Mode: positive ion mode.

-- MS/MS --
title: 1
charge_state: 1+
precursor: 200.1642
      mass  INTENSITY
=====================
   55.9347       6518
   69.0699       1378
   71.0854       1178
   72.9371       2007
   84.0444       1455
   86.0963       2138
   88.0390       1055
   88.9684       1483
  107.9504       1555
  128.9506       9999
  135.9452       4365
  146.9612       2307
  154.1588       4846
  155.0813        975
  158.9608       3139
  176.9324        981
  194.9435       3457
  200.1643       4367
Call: Tentative composition C11H22NO2+. Much of the strong signal is not assigned to this ion. Observed at 13 s.

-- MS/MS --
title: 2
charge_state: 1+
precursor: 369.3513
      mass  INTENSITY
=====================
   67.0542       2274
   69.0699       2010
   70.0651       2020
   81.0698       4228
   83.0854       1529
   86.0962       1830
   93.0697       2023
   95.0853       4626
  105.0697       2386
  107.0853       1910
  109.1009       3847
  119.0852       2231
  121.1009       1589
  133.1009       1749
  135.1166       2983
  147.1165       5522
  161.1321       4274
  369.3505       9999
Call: Low-mass fragments fit 161.1321 C12H17+, 147.1165 C11H15+, 135.1166 C10H15+, 133.1009 C10H13+, 121.1009 C9H13+, 119.0852 C9H11+, 109.1009 C8H13+, 107.0853 C8H11+, 105.0697 C8H9+, 95.0853 C7H11+, 93.0697 C7H9+, 86.0962 C5H12N+, 83.0854 C6H11+, 81.0698 C6H9+, 70.0651 C4H8N+, 69.0699 C5H9+, 67.0542 C5H7+. Observed at 27 s.

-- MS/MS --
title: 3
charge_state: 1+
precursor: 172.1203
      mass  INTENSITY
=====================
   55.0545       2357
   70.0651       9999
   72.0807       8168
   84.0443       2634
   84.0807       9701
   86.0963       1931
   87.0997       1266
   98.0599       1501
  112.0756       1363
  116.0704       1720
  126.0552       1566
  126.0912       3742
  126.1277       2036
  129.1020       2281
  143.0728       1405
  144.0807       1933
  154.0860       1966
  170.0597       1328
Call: Low-mass fragments fit 129.1020 C6H13N2O+, 126.1277 C8H16N+, 126.0912 C7H12NO+, 116.0704 C5H10NO2+, 112.0756 C6H10NO+, 98.0599 C5H8NO+. Observed at 33 s.

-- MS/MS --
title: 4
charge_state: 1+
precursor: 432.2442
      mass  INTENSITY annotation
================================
   70.0651       5161   C4H8N+
   72.0807       5937  C4H10N+
   74.0600       1755  C3H8NO+
   83.0602       2531  C4H7N2+
   84.0443       4240  C4H6NO+
   84.0807       9999  C5H10N+
   86.0963       9267  C5H12N+
  104.1068       4829 C5H14NO+
  110.0712       3320  C5H8N3+
  120.0806       1197  C8H10N+
  129.1021       6869 C6H13N2O+
  132.1018       1772 C6H14NO2+
  137.0457       1958 C5H5N4O+
  140.0706       2386 C7H10NO2+
  184.1078       1337 C8H14N3O2+
  230.1132       1180 C9H16N3O4+
  258.1096       3964 C12H18O6+•
  414.2361       2178
Call: Tentative composition C18H34N5O7+. (p = 0.69). Observed at 35 s.

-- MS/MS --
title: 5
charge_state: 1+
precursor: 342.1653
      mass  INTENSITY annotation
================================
   70.0651       9999   C4H8N+
   83.0603        676  C4H7N2+
   84.0443        466  C4H6NO+
   93.0447        454  C5H5N2+
  110.0712       7529  C5H8N3+
  116.0704       1377 C5H10NO2+
  156.0765        476 C6H10N3O2+
  199.1076       1772 C9H15N2O3+
  227.1024       3911 C10H15N2O4+
  324.1457        595
Call: Tentatively Pro-Glu-Pro, O=C(O)CCC(NC(=O)C1CCCN1)C(=O)N1CCCC1C(=O)O or a related isomer (C15H23N3O6, [M+H]+). (p = 0.62). Observed at 46 s.
Candidates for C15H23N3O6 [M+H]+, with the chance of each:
  0.62 Pro-Glu-Pro, O=C(O)CCC(NC(=O)C1CCCN1)C(=O)N1CCCC1C(=O)O
  0.03 Glu-Pro-Pro, NC(CCC(=O)O)C(=O)N1CCCC1C(=O)N1CCCC1C(=O)O
  0.35 none of these

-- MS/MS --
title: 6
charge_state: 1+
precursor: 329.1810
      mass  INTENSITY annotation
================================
   56.0497        743   C3H6N+
   70.0651       9999   C4H8N+
   72.0807       5200  C4H10N+
   84.0444       1088  C4H6NO+
   84.0807       2976  C5H10N+
   86.0963       2180  C5H12N+
  110.0712       3791  C5H8N3+
  116.0705       3134 C5H10NO2+
  127.0864       1389 C6H11N2O+
  129.1021        992 C6H13N2O+
  156.0764       2064 C6H10N3O2+
  169.0970        736 C8H13N2O2+
  186.1237       1066 C8H16N3O2+
  196.0603       1340 C9H10NO4+
  214.1186       2308 C9H16N3O3+
  215.1388        793 C10H19N2O3+
  295.1283        803
  329.1811       1260 precursor
Call: Tentatively Val-Asn-Pro, CC(C)C(N)C(=O)NC(CC(N)=O)C(=O)N1CCCC1C(=O)O or a related isomer (C14H24N4O5, [M+H]+). (p = 0.64). Observed at 47 s.
Candidates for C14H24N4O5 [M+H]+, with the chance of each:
  0.64 Val-Asn-Pro, CC(C)C(N)C(=O)NC(CC(N)=O)C(=O)N1CCCC1C(=O)O
  0.36 none of these

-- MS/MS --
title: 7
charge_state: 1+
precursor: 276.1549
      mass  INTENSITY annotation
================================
   60.0446       4553  C2H6NO+
   69.0448       2502  C3H5N2+
   70.0651       1442   C4H8N+
   72.0808       1273  C4H10N+
   84.0807       1233  C5H10N+
   85.0283       5478  C4H5O2+
   86.0963       9999  C5H12N+
   99.0552       3161 C4H7N2O+
  117.0657       3213 C4H9N2O2+
  120.0806       1046  C8H10N+
  129.1020       1041 C6H13N2O+
  132.1018       6205 C6H14NO2+
  145.0605       3249 C5H9N2O3+
  146.0598       1355  C9H8NO+
  159.0915       1116 C10H11N2+
  188.0704       3008
  205.0969       1763 C11H13N2O2+ (loss of H9NO3)
  258.1448       1207 C11H20N3O4+ (loss of H2O)
Call: Likely formula C11H21N3O5 ([M+H]+, ion C11H22N3O5+). This scan alone may not settle the call. (p = 0.93). Observed at 53 s.

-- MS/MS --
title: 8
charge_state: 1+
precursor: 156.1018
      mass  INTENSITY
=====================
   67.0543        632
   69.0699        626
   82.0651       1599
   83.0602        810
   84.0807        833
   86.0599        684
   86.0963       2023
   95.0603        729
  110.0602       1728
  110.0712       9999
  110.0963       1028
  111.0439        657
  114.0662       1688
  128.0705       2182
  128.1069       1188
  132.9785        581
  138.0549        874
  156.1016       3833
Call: The ion is C8H14NO2+. Observed at 68 s.

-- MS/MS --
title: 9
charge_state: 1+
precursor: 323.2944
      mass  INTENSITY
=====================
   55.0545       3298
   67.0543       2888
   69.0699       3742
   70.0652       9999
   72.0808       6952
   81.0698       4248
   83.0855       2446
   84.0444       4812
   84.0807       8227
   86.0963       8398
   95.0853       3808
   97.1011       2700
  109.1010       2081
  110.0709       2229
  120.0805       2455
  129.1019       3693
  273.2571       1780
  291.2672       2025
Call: Mass differences fit CH4O to 291.2672. Low-mass fragments fit 120.0805 C8H10N+, 110.0709 C5H8N3+, 109.1010 C8H13+, 97.1011 C7H13+, 95.0853 C7H11+, 86.0963 C5H12N+, 84.0807 C5H10N+, 84.0444 C4H6NO+, 83.0855 C6H11+, 81.0698 C6H9+, 72.0808 C4H10N+, 70.0652 C4H8N+, 69.0699 C5H9+, 67.0543 C5H7+, 55.0545 C4H7+. Observed at 70 s.

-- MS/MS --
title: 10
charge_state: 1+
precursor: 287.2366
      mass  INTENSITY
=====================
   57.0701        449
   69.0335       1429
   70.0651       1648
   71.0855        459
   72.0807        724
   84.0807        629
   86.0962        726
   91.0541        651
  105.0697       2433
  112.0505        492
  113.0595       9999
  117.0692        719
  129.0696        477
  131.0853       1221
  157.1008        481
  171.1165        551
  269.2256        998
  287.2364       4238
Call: Low-mass fragments fit 171.1165 C13H15+, 131.0853 C10H11+, 117.0692 C9H9+, 105.0697 C8H9+, 91.0541 C7H7+, 86.0962 C5H12N+, 84.0807 C5H10N+, 72.0807 C4H10N+, 70.0651 C4H8N+, 69.0335 C4H5O+. Observed at 111 s.

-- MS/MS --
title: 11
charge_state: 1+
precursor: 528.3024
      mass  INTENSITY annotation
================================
   70.0651       9999   C4H8N+
   72.0807        925  C4H10N+
   84.0807        446  C5H10N+
   86.0963       2873  C5H12N+
  110.0711        406  C5H8N3+
  120.0806        698  C8H10N+
  141.1020       1733 C7H13N2O+
  169.0969       1617 C8H13N2O2+
  201.1232        901 C9H17N2O3+
  300.1912       4108 C14H26N3O4+
Call: Likely formula C24H41N5O8 ([M+H]+, ion C24H42N5O8+). Likely class: Polypeptides. (p = 0.87). Observed at 144 s.

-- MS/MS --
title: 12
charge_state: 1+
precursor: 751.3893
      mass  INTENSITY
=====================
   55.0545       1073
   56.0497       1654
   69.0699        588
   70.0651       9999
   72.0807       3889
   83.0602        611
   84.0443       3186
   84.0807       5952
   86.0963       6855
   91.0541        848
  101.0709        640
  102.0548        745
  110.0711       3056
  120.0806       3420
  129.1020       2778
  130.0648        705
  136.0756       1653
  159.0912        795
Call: Candidate ion formulas, none certain: C40H55N4O10+ 0.14. Low-mass fragments fit 159.0912 C10H11N2+, 136.0756 C8H10NO+, 130.0648 C9H8N+, 129.1020 C6H13N2O+, 120.0806 C8H10N+, 110.0711 C5H8N3+, 102.0548 C4H8NO2+, 101.0709 C4H9N2O+, 91.0541 C7H7+, 86.0963 C5H12N+, 84.0807 C5H10N+, 84.0443 C4H6NO+, 83.0602 C4H7N2+, 72.0807 C4H10N+, 70.0651 C4H8N+, 69.0699 C5H9+, 56.0497 C3H6N+, 55.0545 C4H7+. Observed at 151 s.

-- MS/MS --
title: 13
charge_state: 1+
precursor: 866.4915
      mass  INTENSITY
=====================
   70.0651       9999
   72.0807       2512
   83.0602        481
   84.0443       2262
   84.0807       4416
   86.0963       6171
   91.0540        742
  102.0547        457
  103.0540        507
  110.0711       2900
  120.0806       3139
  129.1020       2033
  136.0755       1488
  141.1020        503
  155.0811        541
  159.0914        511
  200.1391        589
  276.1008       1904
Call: Low-mass fragments fit 159.0914 C10H11N2+, 155.0811 C7H11N2O2+, 141.1020 C7H13N2O+, 136.0755 C8H10NO+, 129.1020 C6H13N2O+, 120.0806 C8H10N+, 110.0711 C5H8N3+, 103.0540 C8H7+, 91.0540 C7H7+, 86.0963 C5H12N+, 84.0807 C5H10N+, 84.0443 C4H6NO+, 72.0807 C4H10N+, 70.0651 C4H8N+. Observed at 156 s.

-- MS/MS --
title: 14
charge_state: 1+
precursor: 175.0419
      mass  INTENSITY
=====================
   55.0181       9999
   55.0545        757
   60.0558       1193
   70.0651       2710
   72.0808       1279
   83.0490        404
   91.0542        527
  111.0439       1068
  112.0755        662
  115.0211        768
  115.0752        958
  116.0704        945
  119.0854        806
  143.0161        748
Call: Low-mass fragments fit 115.0752 C6H11O2+, 111.0439 C6H7O2+, 55.0545 C4H7+, 55.0181 C3H3O+. Observed at 156 s.

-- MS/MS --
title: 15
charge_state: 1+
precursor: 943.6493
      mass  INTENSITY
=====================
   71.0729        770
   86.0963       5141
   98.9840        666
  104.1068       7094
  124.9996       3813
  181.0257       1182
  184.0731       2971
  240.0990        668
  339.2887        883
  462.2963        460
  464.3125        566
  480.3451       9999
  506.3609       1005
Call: Low-mass fragments fit 104.1068 C5H14NO+, 86.0963 C5H12N+. Observed at 182 s.

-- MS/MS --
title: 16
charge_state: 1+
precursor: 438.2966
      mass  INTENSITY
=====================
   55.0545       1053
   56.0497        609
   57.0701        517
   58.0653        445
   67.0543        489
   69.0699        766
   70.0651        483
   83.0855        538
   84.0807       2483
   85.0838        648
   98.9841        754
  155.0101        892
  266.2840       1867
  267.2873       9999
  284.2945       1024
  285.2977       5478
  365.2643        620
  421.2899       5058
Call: Tentative composition C21H45NO6P+. Observed at 182 s.

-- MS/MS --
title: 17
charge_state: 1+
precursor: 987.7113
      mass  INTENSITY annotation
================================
   71.0729        592
   86.0962       3801  C5H12N+
   98.9840        468   H4O4P+
  104.1067       9999 C5H14NO+
  124.9996       2573 C2H6O4P+
  184.0730       3278 C5H15NO4P+
  480.3438       1780 C24H51NO6P+
  482.3586        808 C24H53NO6P+
  506.3599        841 C26H53NO6P+
  508.3749       3859 C26H55NO6P+
  524.3693        446
Call: Tentative composition C50H105N2O12P2+. (p = 0.54). Observed at 182 s.

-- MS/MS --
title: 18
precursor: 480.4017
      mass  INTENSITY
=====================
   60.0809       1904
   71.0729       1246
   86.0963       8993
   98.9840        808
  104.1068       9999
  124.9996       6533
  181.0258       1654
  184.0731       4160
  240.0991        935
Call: Low-mass fragments fit 104.1068 C5H14NO+, 86.0963 C5H12N+, 60.0809 C3H10N+. Observed at 185 s.

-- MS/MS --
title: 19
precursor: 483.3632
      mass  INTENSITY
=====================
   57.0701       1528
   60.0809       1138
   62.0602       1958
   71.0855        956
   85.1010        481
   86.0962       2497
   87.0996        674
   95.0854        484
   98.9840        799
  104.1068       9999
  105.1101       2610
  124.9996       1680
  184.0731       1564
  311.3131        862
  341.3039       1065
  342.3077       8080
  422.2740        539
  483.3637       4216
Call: Low-mass fragments fit 104.1068 C5H14NO+, 86.0962 C5H12N+, 71.0855 C5H11+, 62.0602 C2H8NO+, 60.0809 C3H10N+, 57.0701 C4H9+. Observed at 189 s.

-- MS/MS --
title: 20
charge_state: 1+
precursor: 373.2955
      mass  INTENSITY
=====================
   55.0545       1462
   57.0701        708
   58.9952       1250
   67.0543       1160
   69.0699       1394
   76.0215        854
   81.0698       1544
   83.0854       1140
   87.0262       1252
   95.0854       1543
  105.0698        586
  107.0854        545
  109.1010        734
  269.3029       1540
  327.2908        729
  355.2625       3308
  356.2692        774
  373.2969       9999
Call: Likely formula C21H41NO2S ([M+H]+, ion C21H42NO2S+). Likely class: Carboxylic acids and derivatives. What was isolated is the M+1 isotope of that ion. (p = 0.81). Observed at 198 s.

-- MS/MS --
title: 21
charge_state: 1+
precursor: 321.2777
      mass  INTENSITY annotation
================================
   55.0545       2998    C4H7+
   57.0701       1326    C4H9+
   67.0542       8110    C5H7+
   69.0699       3947    C5H9+
   79.0541       1904    C6H7+
   81.0698       9999    C6H9+
   83.0854       2685   C6H11+
   93.0697       2593    C7H9+
   95.0854       9242   C7H11+
   97.1010       1948   C7H13+
  107.0853       1681   C8H11+
  109.1010       4199   C8H13+
  121.1009       2162   C9H13+
  123.1166       1673   C9H15+
  135.1165       1346  C10H15+
  271.2416       1288 C20H31+ (loss of CH6O2)
  289.2517       1467 C20H33O+ (loss of CH4O)
  321.2751       4628 precursor
Call: A weak lead: FA 20:2;O methyl ester, C21H38O3, [M+H-H2O]+. (p = 0.84). Observed at 216 s.

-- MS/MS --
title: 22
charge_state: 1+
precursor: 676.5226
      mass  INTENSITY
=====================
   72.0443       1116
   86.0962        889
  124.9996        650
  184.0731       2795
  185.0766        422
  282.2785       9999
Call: Low-mass fragments fit 86.0962 C5H12N+, 72.0443 C3H6NO+. Observed at 222 s.

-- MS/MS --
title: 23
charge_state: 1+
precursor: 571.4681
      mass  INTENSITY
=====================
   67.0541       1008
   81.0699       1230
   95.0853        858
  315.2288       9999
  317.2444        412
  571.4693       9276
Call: Candidate ion formulas, none certain: C35H64NaO4+ 0.14. Low-mass fragments fit 95.0853 C7H11+, 81.0699 C6H9+, 67.0541 C5H7+. Observed at 271 s.

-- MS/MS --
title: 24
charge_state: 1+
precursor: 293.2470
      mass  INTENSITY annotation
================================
   55.0545        849    C4H7+
   67.0543       8725    C5H7+
   69.0699       1106    C5H9+
   79.0541       1256    C6H7+
   81.0698       9999    C6H9+
   93.0698       1461    C7H9+
   95.0854       8271   C7H11+
  107.0852        884   C8H11+
  109.1011       3310   C8H13+
  121.1009        932   C9H13+
  123.1165       1781   C9H15+
  131.0851        710  C10H11+
  135.1168        715  C10H15+
  137.1324        895  C10H17+
  173.1322        702
  243.2107        730 C18H27+ (loss of CH6O2)
  261.2211       1074 C18H29O+ (loss of CH4O)
  293.2469       2751 precursor
Call: A weak lead: FA 18:3 methyl ester, C19H32O2, [M+H]+. (p = 0.59). Observed at 274 s.

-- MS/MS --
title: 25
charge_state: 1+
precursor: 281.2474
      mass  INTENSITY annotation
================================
   55.0543       2020    C4H7+
   57.0700       1533    C4H9+
   58.9952       3891
   67.0541       2029    C5H7+
   69.0699       2788    C5H9+
   71.0855        669   C5H11+
   81.0698       2885    C6H9+
   83.0853       1905   C6H11+
   86.9898        731
   91.0541        483    C7H7+
   93.0694        623    C7H9+
   95.0854       3188   C7H11+
   97.0646        493   C6H9O+
   97.1008       1467   C7H13+
  109.1007       1510   C8H13+
  177.0117       2373
  193.9725       1372
  234.9990       9999
Call: The ion is C18H33O2+. Likely class: Fatty Acyls. (p = 1.00). Observed at 309 s.

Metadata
Organism or sample type: Mus musculus
MS platform: Q Exactive
Preparation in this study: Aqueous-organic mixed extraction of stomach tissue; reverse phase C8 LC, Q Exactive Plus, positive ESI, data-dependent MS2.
Stomach position: left
Health: Chagas disease (infected)
Time: 89 days
Material: stomach tissue
Method: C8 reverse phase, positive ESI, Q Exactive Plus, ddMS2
Data set: Mice GIMap Stomach Positive
